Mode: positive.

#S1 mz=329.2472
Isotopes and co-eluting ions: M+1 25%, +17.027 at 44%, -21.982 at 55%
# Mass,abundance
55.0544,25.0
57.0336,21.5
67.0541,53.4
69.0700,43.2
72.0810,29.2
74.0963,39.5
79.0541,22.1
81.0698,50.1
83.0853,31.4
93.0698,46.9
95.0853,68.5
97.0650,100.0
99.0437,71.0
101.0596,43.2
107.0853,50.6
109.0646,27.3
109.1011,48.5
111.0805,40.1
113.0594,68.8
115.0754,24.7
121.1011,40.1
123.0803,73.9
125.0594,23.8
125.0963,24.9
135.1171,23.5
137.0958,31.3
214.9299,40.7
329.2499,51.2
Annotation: Fragments with one fitting formula: 135.1171 C10H15+, 125.0963 C8H13O+, 111.0805 C7H11O+, 109.1011 C8H13+, 107.0853 C8H11+, 97.0650 C6H9O+, 95.0853 C7H11+, 93.0698 C7H9+, 83.0853 C6H11+, 81.0698 C6H9+, 79.0541 C6H7+, 74.0963 C4H12N+, 72.0810 C4H10N+, 69.0700 C5H9+, 67.0541 C5H7+, 57.0336 C3H5O+, 55.0544 C4H7+. RT = 33 s CE 32.

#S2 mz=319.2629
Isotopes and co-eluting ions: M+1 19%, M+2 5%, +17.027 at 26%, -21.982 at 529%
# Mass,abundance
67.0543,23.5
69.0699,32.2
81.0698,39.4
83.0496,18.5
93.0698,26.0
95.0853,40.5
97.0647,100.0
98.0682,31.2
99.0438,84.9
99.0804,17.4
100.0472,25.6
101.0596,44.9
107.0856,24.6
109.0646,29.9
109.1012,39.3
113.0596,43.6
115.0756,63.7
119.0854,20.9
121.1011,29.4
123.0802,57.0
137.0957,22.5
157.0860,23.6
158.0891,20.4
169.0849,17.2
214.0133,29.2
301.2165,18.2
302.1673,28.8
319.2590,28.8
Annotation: Best ion formula, uncertain: C21H35O2+. Estimated probability 0.80. RT = 33 s CE 32.
Chance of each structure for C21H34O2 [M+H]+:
  CC(O)CCC1C2CCC3=CC(=O)CCC3(C)C2CCC1(C)C (0.06)
  CCCCC1C2CCC3=CC(=O)CCC3(C)C2CCC1(C)CO (0.05)
  CC(O)C1CCCC2C(CCC3=CC(=O)CCC32C)C(C)CC1 (0.03)
  not listed (0.86)
Peak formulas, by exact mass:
  m/z 67.0543 C5H7+
  m/z 69.0699 C5H9+
  m/z 81.0698 C6H9+
  m/z 83.0496 C5H7O+
  m/z 93.0698 C7H9+
  m/z 95.0853 C7H11+
  m/z 97.0647 C6H9O+
  m/z 99.0438 C5H7O2+
  m/z 99.0804 C6H11O+
  m/z 101.0596 C5H9O2+
  m/z 107.0856 C8H11+
  m/z 109.0646 C7H9O+
  m/z 109.1012 C8H13+
  m/z 113.0596 C6H9O2+
  m/z 115.0756 C6H11O2+
  m/z 119.0854 C9H11+
  m/z 137.0957 C9H13O+ loss of C12H22O
  m/z 319.2590 C21H35O2+ (precursor)

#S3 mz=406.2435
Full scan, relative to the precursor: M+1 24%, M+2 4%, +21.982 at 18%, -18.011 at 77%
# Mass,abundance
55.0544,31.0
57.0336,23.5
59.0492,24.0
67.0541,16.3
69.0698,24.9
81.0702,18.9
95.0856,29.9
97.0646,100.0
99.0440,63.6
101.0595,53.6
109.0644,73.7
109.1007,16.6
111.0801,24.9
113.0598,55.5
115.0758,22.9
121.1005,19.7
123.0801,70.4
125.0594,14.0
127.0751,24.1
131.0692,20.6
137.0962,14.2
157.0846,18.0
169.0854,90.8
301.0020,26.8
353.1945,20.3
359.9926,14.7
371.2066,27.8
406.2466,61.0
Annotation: Losses from the precursor: H2O + NH3 to 371.2066. Ranked ion formulas (unconfirmed): C19H36NO8+ 0.65. If C19H36NO8+: peaks explained: 371.2066 C19H31O7+, 353.1945 C19H29O6+, 169.0854 C9H13O3+, 137.0962 C9H13O+, 131.0692 C6H11O3+, 127.0751 C7H11O2+, 125.0594 C7H9O2+, 115.0758 C6H11O2+, 113.0598 C6H9O2+, 111.0801 C7H11O+, 109.1007 C8H13+, 109.0644 C7H9O+, 101.0595 C5H9O2+, 99.0440 C5H7O2+, 97.0646 C6H9O+, 95.0856 C7H11+, 81.0702 C6H9+, 69.0698 C5H9+, 67.0541 C5H7+, 59.0492 C3H7O+, 57.0336 C3H5O+, 55.0544 C4H7+. RT = 38 s CE 32.

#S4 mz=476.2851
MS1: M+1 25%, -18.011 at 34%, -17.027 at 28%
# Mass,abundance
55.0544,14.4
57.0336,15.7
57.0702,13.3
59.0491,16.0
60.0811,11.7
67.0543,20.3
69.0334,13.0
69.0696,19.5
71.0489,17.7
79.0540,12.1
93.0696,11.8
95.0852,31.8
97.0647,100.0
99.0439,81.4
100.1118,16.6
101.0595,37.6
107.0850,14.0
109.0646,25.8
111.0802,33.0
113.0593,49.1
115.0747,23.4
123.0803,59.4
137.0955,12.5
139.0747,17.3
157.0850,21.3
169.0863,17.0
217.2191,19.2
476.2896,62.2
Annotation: Ranked ion formulas (unconfirmed): C23H42NO9+ 0.65. If C23H42NO9+: fragments: 169.0863 C9H13O3+, 157.0850 C8H13O3+, 139.0747 C8H11O2+, 137.0955 C9H13O+, 115.0747 C6H11O2+, 113.0593 C6H9O2+, 111.0802 C7H11O+, 109.0646 C7H9O+, 107.0850 C8H11+, 101.0595 C5H9O2+, 99.0439 C5H7O2+, 97.0647 C6H9O+, 95.0852 C7H11+, 93.0696 C7H9+, 79.0540 C6H7+, 71.0489 C4H7O+, 69.0696 C5H9+, 69.0334 C4H5O+, 67.0543 C5H7+, 59.0491 C3H7O+, 57.0702 C4H9+, 57.0336 C3H5O+, 55.0544 C4H7+. RT = 39 s CE 32.

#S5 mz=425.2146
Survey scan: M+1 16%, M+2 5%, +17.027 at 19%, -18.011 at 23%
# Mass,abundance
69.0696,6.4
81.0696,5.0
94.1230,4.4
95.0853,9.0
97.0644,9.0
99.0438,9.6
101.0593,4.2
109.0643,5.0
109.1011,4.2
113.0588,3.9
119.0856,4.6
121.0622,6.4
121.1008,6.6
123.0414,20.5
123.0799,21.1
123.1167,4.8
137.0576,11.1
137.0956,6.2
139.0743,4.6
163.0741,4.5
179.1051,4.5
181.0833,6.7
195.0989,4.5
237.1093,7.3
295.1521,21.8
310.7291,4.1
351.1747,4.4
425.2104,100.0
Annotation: Fragments with one fitting formula: 119.0856 C9H11+, 109.1011 C8H13+, 95.0853 C7H11+, 81.0696 C6H9+, 69.0696 C5H9+. Ranked ion formulas (unconfirmed): C20H34NaO8+ 0.30. RT = 40 s CE 32.

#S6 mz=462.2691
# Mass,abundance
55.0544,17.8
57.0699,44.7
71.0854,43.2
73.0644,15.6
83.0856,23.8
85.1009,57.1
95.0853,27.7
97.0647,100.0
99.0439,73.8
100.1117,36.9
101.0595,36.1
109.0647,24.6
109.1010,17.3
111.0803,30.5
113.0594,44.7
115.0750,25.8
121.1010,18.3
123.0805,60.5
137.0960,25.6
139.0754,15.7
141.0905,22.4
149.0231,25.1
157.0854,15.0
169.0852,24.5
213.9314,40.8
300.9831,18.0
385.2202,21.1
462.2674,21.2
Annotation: Ranked ion formulas (unconfirmed): C22H40NO9+ 0.54. If C22H40NO9+: fragments: 385.2202 C20H33O7+, 169.0852 C9H13O3+, 157.0854 C8H13O3+, 149.0231 C8H5O3+, 141.0905 C8H13O2+, 139.0754 C8H11O2+, 137.0960 C9H13O+, 115.0750 C6H11O2+, 113.0594 C6H9O2+, 111.0803 C7H11O+, 109.1010 C8H13+, 109.0647 C7H9O+, 101.0595 C5H9O2+, 99.0439 C5H7O2+, 97.0647 C6H9O+, 95.0853 C7H11+, 85.1009 C6H13+, 83.0856 C6H11+, 73.0644 C4H9O+, 71.0854 C5H11+, 57.0699 C4H9+, 55.0544 C4H7+. The spectrum may be mixed. RT = 41 s CE 32.

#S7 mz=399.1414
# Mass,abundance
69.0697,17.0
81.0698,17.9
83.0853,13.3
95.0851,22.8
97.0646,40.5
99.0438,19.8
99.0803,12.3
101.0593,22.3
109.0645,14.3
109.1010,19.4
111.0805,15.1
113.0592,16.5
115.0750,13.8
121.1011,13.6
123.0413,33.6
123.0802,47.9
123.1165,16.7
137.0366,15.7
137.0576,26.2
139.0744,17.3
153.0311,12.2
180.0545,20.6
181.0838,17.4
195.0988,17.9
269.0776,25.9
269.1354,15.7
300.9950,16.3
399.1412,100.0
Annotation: Best ion formula, uncertain: C17H28KO8+. This ion alone may not settle the call. Estimated probability 0.89. The spectrum may be mixed. RT = 41 s CE 32.
Peak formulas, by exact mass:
  m/z 69.0697 C5H9+
  m/z 81.0698 C6H9+
  m/z 83.0853 C6H11+
  m/z 95.0851 C7H11+
  m/z 97.0646 C6H9O+
  m/z 99.0438 C5H7O2+
  m/z 99.0803 C6H11O+
  m/z 101.0593 C5H9O2+
  m/z 109.0645 C7H9O+
  m/z 109.1010 C8H13+
  m/z 111.0805 C7H11O+
  m/z 113.0592 C6H9O2+
  m/z 115.0750 C6H11O2+
  m/z 137.0366 C6H10KO+
  m/z 139.0744 C8H11O2+
  m/z 153.0311 C6H10KO2+
  m/z 269.0776 C11H18KO5+ loss of C6H10O3
  m/z 399.1412 C17H28KO8+ (precursor)

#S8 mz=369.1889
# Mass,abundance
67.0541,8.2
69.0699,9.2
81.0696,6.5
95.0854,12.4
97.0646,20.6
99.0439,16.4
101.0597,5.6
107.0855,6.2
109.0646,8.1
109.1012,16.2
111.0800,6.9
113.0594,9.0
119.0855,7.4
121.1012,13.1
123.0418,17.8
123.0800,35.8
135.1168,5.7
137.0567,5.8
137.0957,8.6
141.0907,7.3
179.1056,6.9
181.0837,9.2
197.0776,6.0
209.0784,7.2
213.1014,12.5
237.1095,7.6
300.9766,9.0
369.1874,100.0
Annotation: Fragments with one fitting formula: 135.1168 C10H15+, 119.0855 C9H11+, 109.1012 C8H13+, 107.0855 C8H11+, 95.0854 C7H11+, 81.0696 C6H9+, 69.0699 C5H9+, 67.0541 C5H7+. Ranked ion formulas (unconfirmed): C17H30NaO7+ 0.12. The spectrum may be mixed. RT = 41 s CE 32.

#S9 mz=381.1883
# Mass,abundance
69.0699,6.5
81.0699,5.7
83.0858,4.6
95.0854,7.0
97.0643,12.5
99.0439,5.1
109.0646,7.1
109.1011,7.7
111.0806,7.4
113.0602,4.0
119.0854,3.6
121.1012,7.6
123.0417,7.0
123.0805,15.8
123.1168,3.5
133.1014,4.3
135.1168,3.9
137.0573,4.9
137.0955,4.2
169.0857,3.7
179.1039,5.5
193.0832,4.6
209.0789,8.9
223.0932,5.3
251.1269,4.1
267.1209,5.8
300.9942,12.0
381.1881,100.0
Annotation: Ion C18H30NaO7+, likely [M+Na]+ of C18H30O7; structure open. Estimated probability 0.82. The spectrum may be mixed. RT = 42 s CE 32.
Peak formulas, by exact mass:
  m/z 69.0699 C5H9+
  m/z 81.0699 C6H9+
  m/z 83.0858 C6H11+
  m/z 95.0854 C7H11+
  m/z 97.0643 C6H9O+
  m/z 99.0439 C5H7O2+
  m/z 109.0646 C7H9O+
  m/z 109.1011 C8H13+
  m/z 111.0806 C7H11O+
  m/z 113.0602 C6H9O2+
  m/z 119.0854 C9H11+
  m/z 123.0417 C5H8NaO2+
  m/z 133.1014 C10H13+
  m/z 135.1168 C10H15+
  m/z 137.0573 C6H10NaO2+
  m/z 137.0955 C9H13O+
  m/z 169.0857 C9H13O3+
  m/z 179.1039 C9H16NaO2+
  m/z 193.0832 C9H14NaO3+ loss of C9H16O4
  m/z 209.0789 C9H14NaO4+ loss of C9H16O3
  m/z 223.0932 C10H16NaO4+ loss of C8H14O3
  m/z 251.1269 C14H19O4+ loss of C4H11NaO3
  m/z 381.1881 C18H30NaO7+ (precursor)

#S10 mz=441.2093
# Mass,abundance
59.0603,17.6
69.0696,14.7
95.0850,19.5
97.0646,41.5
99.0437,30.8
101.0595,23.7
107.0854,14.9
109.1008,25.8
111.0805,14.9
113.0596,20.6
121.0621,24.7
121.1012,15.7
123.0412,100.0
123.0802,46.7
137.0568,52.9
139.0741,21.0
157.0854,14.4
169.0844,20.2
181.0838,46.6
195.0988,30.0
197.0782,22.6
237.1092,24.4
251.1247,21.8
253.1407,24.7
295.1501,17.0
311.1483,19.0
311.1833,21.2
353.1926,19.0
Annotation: Best ion formula, uncertain: C20H34NaO9+. Estimated probability 0.55. The spectrum may be mixed. RT = 42 s CE 32.
Peak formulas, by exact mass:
  m/z 69.0696 C5H9+
  m/z 95.0850 C7H11+
  m/z 97.0646 C6H9O+
  m/z 99.0437 C5H7O2+
  m/z 101.0595 C5H9O2+
  m/z 107.0854 C8H11+
  m/z 109.1008 C8H13+
  m/z 111.0805 C7H11O+
  m/z 113.0596 C6H9O2+
  m/z 121.0621 C6H10NaO+
  m/z 123.0412 C5H8NaO2+
  m/z 137.0568 C6H10NaO2+
  m/z 157.0854 C8H13O3+
  m/z 181.0838 C8H14NaO3+
  m/z 195.0988 C9H16NaO3+
  m/z 197.0782 C8H14NaO4+
  m/z 237.1092 C11H18NaO4+
  m/z 251.1247 C12H20NaO4+ loss of C8H14O5
  m/z 253.1407 C12H22NaO4+ loss of C8H12O5
  m/z 295.1501 C14H24NaO5+ loss of C6H10O4
  m/z 311.1483 C16H23O6+ loss of C4H11NaO3
  m/z 353.1926 C17H30NaO6+ loss of C3H4O3

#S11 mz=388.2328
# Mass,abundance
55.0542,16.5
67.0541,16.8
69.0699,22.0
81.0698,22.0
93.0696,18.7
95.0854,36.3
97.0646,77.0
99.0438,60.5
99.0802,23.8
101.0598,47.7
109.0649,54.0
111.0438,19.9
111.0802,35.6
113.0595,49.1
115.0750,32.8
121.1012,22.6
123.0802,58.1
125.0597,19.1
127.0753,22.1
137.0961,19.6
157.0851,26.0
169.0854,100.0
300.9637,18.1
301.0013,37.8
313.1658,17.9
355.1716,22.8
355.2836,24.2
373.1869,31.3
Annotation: Best ion formula, uncertain: C19H34NO7+. This ion alone may not settle the call. Estimated probability 0.90. The spectrum may be mixed. RT = 45 s CE 32.
Peak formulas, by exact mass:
  m/z 55.0542 C4H7+
  m/z 67.0541 C5H7+
  m/z 69.0699 C5H9+
  m/z 81.0698 C6H9+
  m/z 93.0696 C7H9+
  m/z 95.0854 C7H11+
  m/z 97.0646 C6H9O+
  m/z 99.0438 C5H7O2+
  m/z 99.0802 C6H11O+
  m/z 101.0598 C5H9O2+
  m/z 109.0649 C7H9O+
  m/z 111.0438 C6H7O2+
  m/z 111.0802 C7H11O+
  m/z 113.0595 C6H9O2+
  m/z 115.0750 C6H11O2+
  m/z 125.0597 C7H9O2+
  m/z 127.0753 C7H11O2+
  m/z 137.0961 C9H13O+
  m/z 157.0851 C8H13O3+
  m/z 169.0854 C9H13O3+
  m/z 313.1658 C16H25O6+ loss of C3H9NO

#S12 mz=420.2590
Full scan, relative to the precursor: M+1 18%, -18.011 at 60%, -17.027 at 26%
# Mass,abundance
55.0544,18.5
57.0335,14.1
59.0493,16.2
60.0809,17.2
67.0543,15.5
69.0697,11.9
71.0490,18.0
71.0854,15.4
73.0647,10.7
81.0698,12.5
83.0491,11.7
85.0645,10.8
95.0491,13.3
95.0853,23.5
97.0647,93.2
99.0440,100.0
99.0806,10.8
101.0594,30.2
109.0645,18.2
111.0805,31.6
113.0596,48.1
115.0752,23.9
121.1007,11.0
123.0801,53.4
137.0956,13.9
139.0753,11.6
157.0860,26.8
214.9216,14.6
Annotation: Ion C20H38NO8+, likely [M+NH4]+ of C20H34O8; structure open. Estimated probability 0.82. RT = 46 s CE 32.
Peak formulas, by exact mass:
  m/z 55.0544 C4H7+
  m/z 57.0335 C3H5O+
  m/z 59.0493 C3H7O+
  m/z 67.0543 C5H7+
  m/z 69.0697 C5H9+
  m/z 71.0490 C4H7O+
  m/z 71.0854 C5H11+
  m/z 73.0647 C4H9O+
  m/z 81.0698 C6H9+
  m/z 83.0491 C5H7O+
  m/z 85.0645 C5H9O+
  m/z 95.0491 C6H7O+
  m/z 95.0853 C7H11+
  m/z 97.0647 C6H9O+
  m/z 99.0440 C5H7O2+
  m/z 99.0806 C6H11O+
  m/z 101.0594 C5H9O2+
  m/z 109.0645 C7H9O+
  m/z 111.0805 C7H11O+
  m/z 113.0596 C6H9O2+
  m/z 115.0752 C6H11O2+
  m/z 137.0956 C9H13O+
  m/z 139.0753 C8H11O2+
  m/z 157.0860 C8H13O3+

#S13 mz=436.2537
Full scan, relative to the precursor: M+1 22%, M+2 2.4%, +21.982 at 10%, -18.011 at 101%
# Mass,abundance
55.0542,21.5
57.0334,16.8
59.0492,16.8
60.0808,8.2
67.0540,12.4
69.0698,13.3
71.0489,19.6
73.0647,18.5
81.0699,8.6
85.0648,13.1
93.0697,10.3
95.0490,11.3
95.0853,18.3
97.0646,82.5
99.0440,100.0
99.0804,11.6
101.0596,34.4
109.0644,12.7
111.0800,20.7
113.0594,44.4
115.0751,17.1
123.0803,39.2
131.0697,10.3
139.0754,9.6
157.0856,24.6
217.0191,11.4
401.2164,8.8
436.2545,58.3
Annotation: Ion C20H38NO9+, likely [M+NH4]+ of C20H34O9; structure open. Estimated probability 0.82. RT = 46 s CE 32.
Peak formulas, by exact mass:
  m/z 55.0542 C4H7+
  m/z 57.0334 C3H5O+
  m/z 59.0492 C3H7O+
  m/z 67.0540 C5H7+
  m/z 69.0698 C5H9+
  m/z 71.0489 C4H7O+
  m/z 73.0647 C4H9O+
  m/z 81.0699 C6H9+
  m/z 85.0648 C5H9O+
  m/z 93.0697 C7H9+
  m/z 95.0490 C6H7O+
  m/z 95.0853 C7H11+
  m/z 97.0646 C6H9O+
  m/z 99.0440 C5H7O2+
  m/z 99.0804 C6H11O+
  m/z 101.0596 C5H9O2+
  m/z 109.0644 C7H9O+
  m/z 111.0800 C7H11O+
  m/z 113.0594 C6H9O2+
  m/z 115.0751 C6H11O2+
  m/z 131.0697 C6H11O3+
  m/z 139.0754 C8H11O2+
  m/z 157.0856 C8H13O3+
  m/z 401.2164 C20H33O8+ loss of H2O + NH3
  m/z 436.2545 C20H38NO9+ (precursor)

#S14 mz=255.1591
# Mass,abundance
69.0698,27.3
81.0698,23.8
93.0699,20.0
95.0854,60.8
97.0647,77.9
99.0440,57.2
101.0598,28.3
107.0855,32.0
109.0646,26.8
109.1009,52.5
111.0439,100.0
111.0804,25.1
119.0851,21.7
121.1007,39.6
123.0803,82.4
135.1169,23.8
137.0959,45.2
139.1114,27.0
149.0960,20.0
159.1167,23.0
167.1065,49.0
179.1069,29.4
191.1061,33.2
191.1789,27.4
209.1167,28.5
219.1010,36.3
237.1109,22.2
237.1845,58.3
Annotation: Ion C14H23O4+, likely [M+H]+ of C14H22O4; structure open. Estimated probability 0.77. The spectrum may be mixed. RT = 46 s CE 32.
Peak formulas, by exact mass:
  m/z 69.0698 C5H9+ loss of C9H14O4
  m/z 81.0698 C6H9+ loss of C8H14O4
  m/z 93.0699 C7H9+ loss of C7H14O4
  m/z 95.0854 C7H11+ loss of C7H12O4
  m/z 97.0647 C6H9O+ loss of C8H14O3
  m/z 99.0440 C5H7O2+ loss of C9H16O2
  m/z 101.0598 C5H9O2+ loss of C9H14O2
  m/z 107.0855 C8H11+ loss of C6H12O4
  m/z 109.0646 C7H9O+ loss of C7H14O3
  m/z 109.1009 C8H13+ loss of C6H10O4
  m/z 111.0439 C6H7O2+ loss of C8H16O2
  m/z 111.0804 C7H11O+ loss of C7H12O3
  m/z 119.0851 C9H11+ loss of C5H12O4
  m/z 135.1169 C10H15+ loss of C4H8O4
  m/z 137.0959 C9H13O+ loss of C5H10O3
  m/z 139.1114 C9H15O+ loss of C5H8O3
  m/z 149.0960 C10H13O+ loss of C4H10O3
  m/z 159.1167 C12H15+ loss of C2H8O4
  m/z 167.1065 C10H15O2+ loss of C4H8O2
  m/z 179.1069 C11H15O2+ loss of C3H8O2
  m/z 191.1061 C12H15O2+ loss of C2H8O2
  m/z 209.1167 C12H17O3+ loss of C2H6O

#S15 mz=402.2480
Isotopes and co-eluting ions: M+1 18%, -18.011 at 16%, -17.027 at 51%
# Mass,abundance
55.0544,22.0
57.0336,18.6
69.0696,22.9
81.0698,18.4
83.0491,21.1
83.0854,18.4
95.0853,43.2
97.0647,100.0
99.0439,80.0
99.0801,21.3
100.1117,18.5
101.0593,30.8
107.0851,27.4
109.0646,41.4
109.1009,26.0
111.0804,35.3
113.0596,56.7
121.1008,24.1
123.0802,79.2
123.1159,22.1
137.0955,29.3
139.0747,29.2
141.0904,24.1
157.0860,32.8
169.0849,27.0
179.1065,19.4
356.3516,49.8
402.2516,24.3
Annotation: Best ion formula, uncertain: C20H36NO7+. Estimated probability 0.68. RT = 47 s CE 32.
Peak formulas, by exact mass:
  m/z 55.0544 C4H7+
  m/z 57.0336 C3H5O+
  m/z 69.0696 C5H9+
  m/z 81.0698 C6H9+
  m/z 83.0491 C5H7O+
  m/z 83.0854 C6H11+
  m/z 95.0853 C7H11+
  m/z 97.0647 C6H9O+
  m/z 99.0439 C5H7O2+
  m/z 99.0801 C6H11O+
  m/z 101.0593 C5H9O2+
  m/z 107.0851 C8H11+
  m/z 109.0646 C7H9O+
  m/z 109.1009 C8H13+
  m/z 111.0804 C7H11O+
  m/z 113.0596 C6H9O2+
  m/z 137.0955 C9H13O+
  m/z 139.0747 C8H11O2+
  m/z 141.0904 C8H13O2+
  m/z 157.0860 C8H13O3+
  m/z 169.0849 C9H13O3+
  m/z 179.1065 C11H15O2+
  m/z 402.2516 C20H36NO7+ (precursor)

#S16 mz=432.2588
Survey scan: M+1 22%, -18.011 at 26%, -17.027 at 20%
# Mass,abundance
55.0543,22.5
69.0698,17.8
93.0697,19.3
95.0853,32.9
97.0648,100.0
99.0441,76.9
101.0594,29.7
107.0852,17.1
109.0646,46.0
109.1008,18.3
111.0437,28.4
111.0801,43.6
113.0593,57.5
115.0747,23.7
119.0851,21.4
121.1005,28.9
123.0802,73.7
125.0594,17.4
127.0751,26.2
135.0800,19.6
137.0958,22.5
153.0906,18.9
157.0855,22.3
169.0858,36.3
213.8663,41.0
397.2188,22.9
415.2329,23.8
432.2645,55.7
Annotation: Losses from the precursor: NH3 to 415.2329. Ranked ion formulas (unconfirmed): C21H38NO8+ 0.85. If C21H38NO8+: assigned ions: 415.2329 C21H35O8+, 169.0858 C9H13O3+, 157.0855 C8H13O3+, 153.0906 C9H13O2+, 137.0958 C9H13O+, 135.0800 C9H11O+, 127.0751 C7H11O2+, 125.0594 C7H9O2+, 119.0851 C9H11+, 115.0747 C6H11O2+, 113.0593 C6H9O2+, 111.0801 C7H11O+, 111.0437 C6H7O2+, 109.1008 C8H13+, 109.0646 C7H9O+, 107.0852 C8H11+, 101.0594 C5H9O2+, 99.0441 C5H7O2+, 97.0648 C6H9O+, 95.0853 C7H11+, 93.0697 C7H9+, 69.0698 C5H9+, 55.0543 C4H7+. RT = 47 s CE 32.

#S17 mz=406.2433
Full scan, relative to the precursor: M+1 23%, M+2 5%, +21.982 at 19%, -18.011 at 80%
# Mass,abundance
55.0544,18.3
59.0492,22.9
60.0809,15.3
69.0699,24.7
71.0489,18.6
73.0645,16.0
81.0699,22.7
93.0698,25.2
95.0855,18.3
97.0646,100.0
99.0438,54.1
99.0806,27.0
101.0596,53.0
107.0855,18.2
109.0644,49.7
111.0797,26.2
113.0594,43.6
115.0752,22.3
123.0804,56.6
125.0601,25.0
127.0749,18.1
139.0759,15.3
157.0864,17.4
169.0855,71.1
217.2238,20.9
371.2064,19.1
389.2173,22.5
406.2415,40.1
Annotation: Ion C19H36NO8+, likely [M+NH4]+ of C19H32O8; structure open. Estimated probability 0.87. RT = 48 s CE 32.
Peak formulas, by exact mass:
  m/z 55.0544 C4H7+
  m/z 59.0492 C3H7O+
  m/z 69.0699 C5H9+
  m/z 71.0489 C4H7O+
  m/z 73.0645 C4H9O+
  m/z 81.0699 C6H9+
  m/z 93.0698 C7H9+
  m/z 95.0855 C7H11+
  m/z 97.0646 C6H9O+
  m/z 99.0438 C5H7O2+
  m/z 99.0806 C6H11O+
  m/z 101.0596 C5H9O2+
  m/z 107.0855 C8H11+
  m/z 109.0644 C7H9O+
  m/z 111.0797 C7H11O+
  m/z 113.0594 C6H9O2+
  m/z 115.0752 C6H11O2+
  m/z 125.0601 C7H9O2+
  m/z 127.0749 C7H11O2+
  m/z 139.0759 C8H11O2+
  m/z 157.0864 C8H13O3+
  m/z 169.0855 C9H13O3+
  m/z 371.2064 C19H31O7+ loss of H2O + NH3
  m/z 389.2173 C19H33O8+ loss of NH3
  m/z 406.2415 C19H36NO8+ (precursor)

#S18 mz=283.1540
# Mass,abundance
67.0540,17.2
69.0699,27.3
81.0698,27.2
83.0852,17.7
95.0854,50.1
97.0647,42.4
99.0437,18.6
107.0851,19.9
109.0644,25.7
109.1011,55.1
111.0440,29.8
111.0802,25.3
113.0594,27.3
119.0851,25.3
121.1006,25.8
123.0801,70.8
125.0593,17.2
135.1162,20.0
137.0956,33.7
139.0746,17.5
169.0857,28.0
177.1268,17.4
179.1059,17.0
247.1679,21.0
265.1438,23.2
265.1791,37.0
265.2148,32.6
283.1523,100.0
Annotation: Ion C15H23O5+, likely [M+H]+ of C15H22O5; structure open. Estimated probability 0.74. The spectrum may be mixed. RT = 48 s CE 32.
Chance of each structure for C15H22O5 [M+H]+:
  artemisinin, CC1CCC2C(C)C(=O)OC3OC4(C)CCC1C32OO4 (0.17)
  CC(C=CC1(O)C2(C)COC1(C)CC(O)C2)=CC(=O)O (0.09)
  CC1CCC23OOC(C)(O2)C2OC3(C1)C(C)C(=O)C2C (0.05)
  not listed (0.69)
Peak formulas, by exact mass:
  m/z 67.0540 C5H7+
  m/z 69.0699 C5H9+
  m/z 81.0698 C6H9+
  m/z 83.0852 C6H11+
  m/z 95.0854 C7H11+ loss of C8H12O5
  m/z 97.0647 C6H9O+ loss of C9H14O4
  m/z 99.0437 C5H7O2+ loss of C10H16O3
  m/z 107.0851 C8H11+ loss of C7H12O5
  m/z 109.0644 C7H9O+ loss of C8H14O4
  m/z 109.1011 C8H13+ loss of C7H10O5
  m/z 111.0440 C6H7O2+ loss of C9H16O3
  m/z 111.0802 C7H11O+ loss of C8H12O4
  m/z 113.0594 C6H9O2+ loss of C9H14O3
  m/z 119.0851 C9H11+ loss of C6H12O5
  m/z 125.0593 C7H9O2+ loss of C8H14O3
  m/z 135.1162 C10H15+ loss of C5H8O5
  m/z 137.0956 C9H13O+ loss of C6H10O4
  m/z 139.0746 C8H11O2+ loss of C7H12O3
  m/z 169.0857 C9H13O3+ loss of C6H10O2
  m/z 177.1268 C12H17O+ loss of C3H6O4
  m/z 179.1059 C11H15O2+ loss of C4H8O3
  m/z 265.1438 C15H21O4+ loss of H2O
  m/z 283.1523 C15H23O5+ (precursor)

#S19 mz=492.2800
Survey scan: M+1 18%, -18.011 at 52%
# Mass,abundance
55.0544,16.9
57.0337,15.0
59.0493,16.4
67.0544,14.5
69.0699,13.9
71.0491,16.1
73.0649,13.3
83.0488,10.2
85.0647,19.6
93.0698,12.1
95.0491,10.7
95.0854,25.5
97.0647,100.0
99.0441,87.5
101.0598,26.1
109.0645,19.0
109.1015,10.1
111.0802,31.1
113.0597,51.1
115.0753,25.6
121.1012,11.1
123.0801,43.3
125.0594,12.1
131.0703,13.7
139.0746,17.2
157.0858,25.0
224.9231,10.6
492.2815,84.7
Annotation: Ion formula C23H42NO10+; adduct and structure open. A better scan would help confirm this. Estimated probability 0.92. RT = 48 s CE 32.
Peak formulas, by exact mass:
  m/z 55.0544 C4H7+
  m/z 57.0337 C3H5O+
  m/z 59.0493 C3H7O+
  m/z 67.0544 C5H7+
  m/z 69.0699 C5H9+
  m/z 71.0491 C4H7O+
  m/z 73.0649 C4H9O+
  m/z 83.0488 C5H7O+
  m/z 85.0647 C5H9O+
  m/z 93.0698 C7H9+
  m/z 95.0491 C6H7O+
  m/z 95.0854 C7H11+
  m/z 97.0647 C6H9O+
  m/z 99.0441 C5H7O2+
  m/z 101.0598 C5H9O2+
  m/z 109.0645 C7H9O+
  m/z 109.1015 C8H13+
  m/z 111.0802 C7H11O+
  m/z 113.0597 C6H9O2+
  m/z 115.0753 C6H11O2+
  m/z 125.0594 C7H9O2+
  m/z 131.0703 C6H11O3+
  m/z 139.0746 C8H11O2+
  m/z 157.0858 C8H13O3+
  m/z 492.2815 C23H42NO10+ (precursor)

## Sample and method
Organism: Mus musculus
MS platform: Thermo Q Exactive HF hybrid Orbitrap
This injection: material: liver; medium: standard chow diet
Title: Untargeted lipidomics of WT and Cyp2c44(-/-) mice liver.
